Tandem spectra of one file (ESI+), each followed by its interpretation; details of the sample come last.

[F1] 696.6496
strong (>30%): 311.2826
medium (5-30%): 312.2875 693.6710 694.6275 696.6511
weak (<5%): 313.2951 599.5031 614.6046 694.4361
Best ion formula, uncertain: C43H86NO5+. A better scan would help confirm this. tR 5.6 min.
Chance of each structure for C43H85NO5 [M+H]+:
- Halyminine, CCCCCCCCCCCCCCC(O)C(O)C(O)C(CO)NC(=O)CCCCC1CCCCCCCCCCCCCCCCCC1, p=8%
- CCCCCCCCCC=CCCCC(O)C(O)CC(CO)NC(=O)C(O)CCCCCCCCCCCCCCCCCCCCCC, p=3%
- other, p=89%

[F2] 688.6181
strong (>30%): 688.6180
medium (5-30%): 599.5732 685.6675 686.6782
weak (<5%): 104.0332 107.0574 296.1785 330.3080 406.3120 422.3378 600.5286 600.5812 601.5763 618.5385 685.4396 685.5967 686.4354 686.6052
Likely inorganic or metal-containing ion. A better scan would help confirm this. tR 5.8 min.

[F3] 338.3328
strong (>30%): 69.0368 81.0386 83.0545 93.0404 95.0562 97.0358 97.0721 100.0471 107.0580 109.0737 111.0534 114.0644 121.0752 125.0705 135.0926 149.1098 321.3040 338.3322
Unassigned. tR 5.9 min.

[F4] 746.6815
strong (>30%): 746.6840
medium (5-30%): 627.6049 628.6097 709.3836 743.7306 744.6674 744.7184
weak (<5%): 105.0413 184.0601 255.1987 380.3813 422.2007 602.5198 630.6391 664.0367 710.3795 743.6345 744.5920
Best ion formula, uncertain: C51H88NO2+. tR 6.1 min.

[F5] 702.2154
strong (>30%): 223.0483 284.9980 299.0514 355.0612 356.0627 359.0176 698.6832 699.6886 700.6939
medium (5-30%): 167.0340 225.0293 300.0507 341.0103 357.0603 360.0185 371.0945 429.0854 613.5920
Candidate ion formulas, none certain: C32H36N3O15+ (score 0.13, explains 79%). tR 6.3 min.

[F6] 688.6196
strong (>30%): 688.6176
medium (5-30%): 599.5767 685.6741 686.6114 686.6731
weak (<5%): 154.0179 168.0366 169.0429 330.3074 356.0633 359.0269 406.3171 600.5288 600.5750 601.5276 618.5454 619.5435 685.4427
Likely inorganic or metal-containing ion. A better scan would help confirm this. tR 6.3 min.

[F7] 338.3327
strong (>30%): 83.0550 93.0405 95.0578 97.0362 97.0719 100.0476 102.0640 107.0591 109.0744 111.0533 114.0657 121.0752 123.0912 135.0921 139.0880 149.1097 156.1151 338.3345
Small ions: 135.0921 C8H11N2+, 123.0912 C7H11N2+, 114.0657 C4H8N3O+. tR 6.6 min.

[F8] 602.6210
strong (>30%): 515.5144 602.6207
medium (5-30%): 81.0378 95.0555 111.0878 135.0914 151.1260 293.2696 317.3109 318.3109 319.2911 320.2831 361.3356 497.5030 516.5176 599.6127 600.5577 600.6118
Small ions: 135.0914 C8H11N2+. tR 7.1 min.

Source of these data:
Acquired on: impact HD
Run type: blank
Study: Moorena bouillonii extracts
Tags: Cyanobacterium, Moorena bouillonii
Repository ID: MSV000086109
